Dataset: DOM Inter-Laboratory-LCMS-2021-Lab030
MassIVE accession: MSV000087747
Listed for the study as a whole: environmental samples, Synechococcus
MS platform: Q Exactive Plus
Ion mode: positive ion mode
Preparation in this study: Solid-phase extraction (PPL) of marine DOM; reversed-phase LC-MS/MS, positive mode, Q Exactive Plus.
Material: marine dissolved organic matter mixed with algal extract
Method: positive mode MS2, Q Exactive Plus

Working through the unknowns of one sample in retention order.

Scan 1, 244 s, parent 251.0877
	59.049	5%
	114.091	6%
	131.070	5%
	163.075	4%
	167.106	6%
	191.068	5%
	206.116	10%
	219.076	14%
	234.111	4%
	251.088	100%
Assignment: Precursor loses C2H4O2 to 191.068. Low-mass fragments fit 131.070 C6H11O3+, 59.049 C3H7O+. Formula: undetermined. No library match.

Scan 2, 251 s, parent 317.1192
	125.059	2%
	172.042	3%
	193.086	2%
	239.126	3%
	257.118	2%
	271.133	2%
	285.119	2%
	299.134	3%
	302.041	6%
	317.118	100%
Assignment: Low-mass fragments fit 125.059 C7H9O2+. Formula: undetermined. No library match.

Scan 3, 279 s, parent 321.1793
	201.089	2%
	215.105	3%
	229.134	7%
	243.098	2%
	261.114	2%
	276.122	2%
	289.128	3%
	289.153	100% = C16H21N2O3+ (CH4O lost)
	303.125	3%
	321.179	56% = C17H25N2O4+ precursor
Assignment: Best ion formula, uncertain: C17H25N2O4+. Another ion of the same compound would help confirm this.

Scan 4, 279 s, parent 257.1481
	84.044	56% = C4H6NO+
	86.096	100% = C5H12N+
	101.059	24% = C5H9O2+
	113.059	32% = C6H9O2+
	146.117	69% = C7H16NO2+
	165.054	26% = C9H9O3+ (C3H12N2O lost)
	189.090	35%
	193.121	28%
	197.128	91% = C10H17N2O2+ (C2H4O2 lost)
	225.074	36%
Assignment: C12H21N2O4+; most likely C12H20N2O4 as [M+H]+. No structure assigned.

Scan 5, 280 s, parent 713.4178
	81.069	12% = C6H9+
	84.080	43% = C5H10N+
	123.116	45% = C9H15+
	159.064	18% = C7H11O4+
	166.158	13% = C11H20N+
	216.122	100% = C10H18NO4+
	285.180	15% = C14H25N2O4+
	298.200	63% = C16H28NO4+
	499.299	27% = C25H43N2O8+
	713.419	67% = C36H61N2O12+ precursor
Assignment: Best ion formula, uncertain: C36H61N2O12+.

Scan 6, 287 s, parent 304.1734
	82.065	10%
	105.033	6% = C7H5O+
	108.080	2%
	119.049	2%
	122.096	1%
	150.091	5% = C9H12NO+
	182.117	100% = C10H16NO2+
Assignment: Best ion formula, uncertain: C14H26NO6+. A better scan would help confirm this.

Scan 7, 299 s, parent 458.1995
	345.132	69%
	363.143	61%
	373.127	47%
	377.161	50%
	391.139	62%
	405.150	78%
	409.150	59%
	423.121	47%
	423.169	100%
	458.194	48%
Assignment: C21H32NO10+; most likely C21H28O10 as [M+NH4]+. No structure assigned.

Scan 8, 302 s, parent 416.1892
	155.069	91% = C8H11O3+
	245.099	78%
	303.121	41% = C17H19O5+
	321.131	54% = C17H21O6+ (C2H9NO3 lost)
	331.116	42% = C18H19O6+ (CH11NO3 lost)
	349.126	61% = C18H21O7+ (CH9NO2 lost)
	363.141	62% = C19H23O7+ (2 H2O + NH3 lost)
	367.139	40%
	381.154	100%
	399.167	52%
Assignment: C19H30NO9+; most likely C19H26O9 as [M+NH4]+. No structure assigned.

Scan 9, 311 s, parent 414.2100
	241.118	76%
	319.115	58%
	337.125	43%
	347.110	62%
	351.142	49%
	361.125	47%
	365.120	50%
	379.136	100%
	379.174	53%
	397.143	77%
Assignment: Composition C20H32NO8+; not identified further.

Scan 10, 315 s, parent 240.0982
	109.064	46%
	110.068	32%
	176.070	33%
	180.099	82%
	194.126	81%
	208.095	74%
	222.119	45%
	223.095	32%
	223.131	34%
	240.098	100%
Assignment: Composition C10H19KNO3+; not identified further. Another ion of the same compound would help confirm this.

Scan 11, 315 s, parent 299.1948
	86.060	66% = C4H8NO+
	95.085	39% = C7H11+
	123.080	28% = C8H11O+
	168.137	70% = C10H18NO+
	196.132	100% = C11H18NO2+
	207.064	21%
	221.115	20% = C13H17O3+ (C2H10N2O lost)
	249.111	19%
	267.169	53% = C14H23N2O3+ (CH4O lost)
	299.197	23% = C15H27N2O4+ precursor
Assignment: Best ion formula, uncertain: C15H27N2O4+. Another ion of the same compound would help confirm this.

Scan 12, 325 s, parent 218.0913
	103.054	26% = C8H7+
	123.080	14% = C8H11O+ (C3HN3O lost)
	130.064	11% = C9H8N+ (C2H4N2O2 lost)
	151.075	34% = C9H11O2+ (C2HN3 lost)
	155.106	6%
	158.070	100% = C9H8N3+ (C2H4O2 lost)
	183.101	15%
	201.111	9%
	204.076	82% = C10H10N3O2+ (CH2 lost)
	218.092	99% = C11H12N3O2+ precursor
Assignment: C11H12N3O2+; most likely C11H11N3O2 as [M+H]+. No structure assigned.

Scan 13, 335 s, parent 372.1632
	249.110	45% = C14H17O4+
	277.106	73% = C15H17O5+ (C2H9NO3 lost)
	295.116	58% = C15H19O6+ (C2H7NO2 lost)
	305.101	59% = C16H17O6+ (CH9NO2 lost)
	305.137	100%
	309.132	56% = C16H21O6+ (CH5NO2 lost)
	323.111	77% = C16H19O7+ (CH7NO lost)
	337.126	98% = C17H21O7+ (H2O + NH3 lost)
	337.163	78%
	355.136	82% = C17H23O8+ (NH3 lost)
Assignment: C17H26NO8+; most likely C17H22O8 as [M+NH4]+. No structure assigned.

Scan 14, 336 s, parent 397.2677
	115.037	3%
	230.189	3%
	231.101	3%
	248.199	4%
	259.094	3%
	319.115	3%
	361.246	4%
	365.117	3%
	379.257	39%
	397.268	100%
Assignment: Precursor loses H2O to 379.257, 2 H2O to 361.246. Candidate ion formulas, none certain: C21H37N2O5+ 0.90. If right, neutral C21H36N2O5, [M+H]+. Assuming C21H37N2O5+: assigned ions: 379.257 C21H35N2O4+, 361.246 C21H33N2O3+, 248.199 C16H26NO+, 230.189 C16H24N+. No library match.

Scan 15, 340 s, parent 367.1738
	201.090	62% = C13H13O2+
	229.085	57%
	271.131	64% = C17H19O3+ (C2H8O4 lost)
	289.106	75% = C16H17O5+ (C3H10O2 lost)
	289.142	57% = C17H21O4+ (C2H6O3 lost)
	307.118	59%
	317.137	62% = C18H21O5+ (CH6O2 lost)
	335.109	58%
	349.164	71% = C19H25O6+ (H2O lost)
	367.174	100% = C19H27O7+ precursor
Assignment: C19H27O7+; most likely C19H26O7 as [M+H]+. No structure assigned.

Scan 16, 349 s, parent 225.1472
	107.085	24% = C8H11+
	123.080	100% = C8H11O+
	137.023	19%
	137.095	30% = C9H13O+ (C4H8O2 lost)
	147.116	23% = C11H15+ (C2H6O3 lost)
	149.095	25% = C10H13O+ (C3H8O2 lost)
	165.090	26% = C10H13O2+ (C3H8O lost)
	167.106	50% = C10H15O2+ (C3H6O lost)
	179.106	14% = C11H15O2+ (C2H6O lost)
	193.085	68%
Assignment: C13H21O3+; most likely C13H20O3 as [M+H]+. No structure assigned.

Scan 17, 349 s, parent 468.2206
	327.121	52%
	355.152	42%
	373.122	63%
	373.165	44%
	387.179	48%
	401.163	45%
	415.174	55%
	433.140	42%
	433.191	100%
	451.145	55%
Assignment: C23H34NO9+; most likely C23H30O9 as [M+NH4]+. No structure assigned.

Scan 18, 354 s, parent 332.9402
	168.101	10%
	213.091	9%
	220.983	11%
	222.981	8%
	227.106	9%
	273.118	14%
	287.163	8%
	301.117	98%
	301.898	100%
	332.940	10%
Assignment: Precursor loses CH5N to 301.898. Formula: undetermined. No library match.

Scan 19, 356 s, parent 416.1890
	261.111	51%
	289.105	63% = C16H17O5+
	303.121	57% = C17H19O5+
	307.116	51% = C16H19O6+
	321.132	91% = C17H21O6+ (C2H9NO3 lost)
	339.142	60% = C17H23O7+ (C2H7NO2 lost)
	349.126	93% = C18H21O7+ (CH9NO2 lost)
	353.158	44% = C18H25O7+ (CH5NO2 lost)
	367.137	89% = C18H23O8+ (CH7NO lost)
	381.151	100%
Assignment: Composition C19H30NO9+; not identified further.

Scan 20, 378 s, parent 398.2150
	303.121	73% = C17H19O5+ (C3H13NO2 lost)
	317.137	36% = C18H21O5+ (C2H11NO2 lost)
	321.131	48% = C17H21O6+ (C3H11NO lost)
	331.121	43%
	331.152	39% = C19H23O5+ (CH9NO2 lost)
	335.146	59% = C18H23O6+ (C2H9NO lost)
	349.126	57%
	363.141	72%
	363.178	72% = C20H27O6+ (H2O + NH3 lost)
	381.152	100%
Assignment: C20H32NO7+; most likely C20H28O7 as [M+NH4]+. No structure assigned.

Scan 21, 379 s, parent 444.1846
	289.105	58%
	317.131	48%
	335.110	52% = C17H19O7+
	349.126	55% = C18H21O7+ (C2H9NO3 lost)
	349.159	50%
	377.116	61%
	377.160	69%
	395.126	66%
	409.145	70%
	409.191	100%
Assignment: Composition C20H30NO10+; not identified further.

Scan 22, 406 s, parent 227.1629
	97.064	72% = C6H9O+
	107.085	77% = C8H11+
	121.100	46% = C9H13+
	135.116	46% = C10H15+ (C3H8O3 lost)
	149.095	100% = C10H13O+ (C3H10O2 lost)
	167.106	70% = C10H15O2+ (C3H8O lost)
	195.101	68%
	195.137	61% = C12H19O2+ (CH4O lost)
	213.111	74%
	227.162	85% = C13H23O3+ precursor
Assignment: C13H23O3+; most likely C13H22O3 as [M+H]+. No structure assigned.

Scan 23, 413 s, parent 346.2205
	102.055	70%
	162.075	74% = C6H12NO4+
	191.106	51%
	219.100	77%
	237.111	54%
	251.127	67% = C14H19O4+ (C3H13NO2 lost)
	265.106	50%
	279.122	68%
	279.158	58% = C16H23O4+ (CH9NO2 lost)
	297.132	100%
Assignment: Composition C17H32NO6+; not identified further. A better scan would help confirm this.

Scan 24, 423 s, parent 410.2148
	297.147	44% = C19H21O3+
	315.157	66% = C19H23O4+ (C2H9NO3 lost)
	343.152	71% = C20H23O5+ (CH9NO2 lost)
	347.184	58% = C20H27O5+ (CH5NO2 lost)
	361.125	49%
	361.163	89% = C20H25O6+ (CH7NO lost)
	375.133	44%
	375.181	100%
	393.141	56%
	393.193	97%
Assignment: C21H32NO7+; most likely C21H28O7 as [M+NH4]+. No structure assigned.

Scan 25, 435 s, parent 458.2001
	303.121	60%
	331.115	66% = C18H19O6+
	331.153	62% = C19H23O5+
	345.168	66% = C20H25O5+
	349.126	77% = C18H21O7+
	363.141	76% = C19H23O7+ (C2H9NO3 lost)
	381.149	60%
	391.178	87%
	409.139	100%
	423.208	71%
Assignment: C21H32NO10+; most likely C21H28O10 as [M+NH4]+. No structure assigned.

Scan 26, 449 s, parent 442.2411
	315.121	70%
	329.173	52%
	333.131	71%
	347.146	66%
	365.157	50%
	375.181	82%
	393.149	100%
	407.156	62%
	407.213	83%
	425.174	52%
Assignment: Best ion formula, uncertain: C22H36NO8+. This spectrum alone may not be enough to confirm it.

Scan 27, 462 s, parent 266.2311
	57.034	1%
	57.070	10% = C4H9+
	59.049	100% = C3H7O+
	115.111	23% = C7H15O+
	117.090	7% = C6H13O2+
	173.153	14% = C10H21O2+ (C3H11NO2 lost)
	234.112	2%
	249.205	9% = C13H29O4+ (NH3 lost)
Assignment: Tentatively Tri(propylene glycol) butyl ether, CCCCOCC(C)OCC(C)OCC(C)O or a related isomer (C13H28O4, [M+NH4]+).
Candidates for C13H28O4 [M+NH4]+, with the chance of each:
- Tri(propylene glycol) butyl ether, CCCCOCC(C)OCC(C)OCC(C)O 37%
- 3-[3-(3-butoxypropoxy)propoxy]propan-1-ol, CCCCOCCCOCCCOCCCO 14%
- something else 49%

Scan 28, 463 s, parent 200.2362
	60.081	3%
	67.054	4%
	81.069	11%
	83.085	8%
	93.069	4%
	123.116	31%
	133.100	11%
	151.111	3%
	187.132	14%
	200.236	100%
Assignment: Best ion formula, uncertain: C13H30N+.

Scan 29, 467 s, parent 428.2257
	259.131	39%
	301.142	63% = C18H21O4+
	315.158	45% = C19H23O4+
	319.153	47% = C18H23O5+
	333.168	63% = C19H25O5+ (C2H9NO3 lost)
	361.163	78% = C20H25O6+ (CH9NO2 lost)
	379.129	44%
	379.176	100%
	393.188	76% = C21H29O7+ (H2O + NH3 lost)
	411.205	40%
Assignment: C21H34NO8+; most likely C21H30O8 as [M+NH4]+. No structure assigned.

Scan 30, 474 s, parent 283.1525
	109.101	26% = C8H13+
	131.085	26% = C10H11+
	159.080	35%
	173.095	63% = C12H13O+
	191.106	27% = C12H15O2+ (C3H8O3 lost)
	201.090	100% = C13H13O2+ (C2H10O3 lost)
	219.100	33% = C13H15O3+ (C2H8O2 lost)
	233.116	37% = C14H17O3+ (CH6O2 lost)
	247.168	32%
	265.178	25%
Assignment: C15H23O5+; most likely C15H22O5 as [M+H]+. No structure assigned.

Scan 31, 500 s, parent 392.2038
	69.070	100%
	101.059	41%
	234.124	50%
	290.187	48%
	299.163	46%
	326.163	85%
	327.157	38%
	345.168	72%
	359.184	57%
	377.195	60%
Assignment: Likely calcium adduct ion: CaC15H37O7Na+.

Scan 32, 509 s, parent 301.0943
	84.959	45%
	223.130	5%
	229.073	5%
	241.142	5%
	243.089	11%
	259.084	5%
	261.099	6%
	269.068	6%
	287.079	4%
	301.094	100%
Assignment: Likely calcium adduct ion: CaC12H21O6+.

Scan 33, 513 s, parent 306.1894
	73.064	62% = C4H9O+
	83.085	36% = C6H11+
	97.101	36% = C7H13+
	111.080	33% = C7H11O+
	115.038	100% = C5H7O3+
	125.095	66% = C8H13O+
	133.049	37% = C5H9O4+
	137.059	45% = C8H9O2+
	157.121	90% = C9H17O2+
	189.111	85% = C9H17O4+
Assignment: C14H28NO6+; most likely C14H24O6 as [M+NH4]+. No structure assigned.

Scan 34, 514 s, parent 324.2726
	57.070	10% = C4H9+
	59.049	100% = C3H7O+
	81.069	2%
	95.085	2%
	115.111	22% = C7H15O+
	117.090	9% = C6H13O2+
	124.006	2%
	173.153	17% = C10H21O2+
	306.208	4%
	307.247	9% = C16H35O5+ (NH3 lost)
Assignment: C16H38NO5+; most likely C16H34O5 as [M+NH4]+. No structure assigned. Likely class: Organooxygen compounds.
Candidates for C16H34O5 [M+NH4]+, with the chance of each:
- CCCCOCC(C)OCC(C)OCC(C)OCC(C)O 30%
- 3-[3-[3-(3-butoxypropoxy)propoxy]propoxy]propan-1-ol, CCCCOCCCOCCCOCCCOCCCO 21%
- 2-[2-[2-(2-butoxypropoxy)propoxy]propoxy]propan-1-ol, CCCCOC(C)COC(C)COC(C)COC(C)CO 7%
- something else 42%
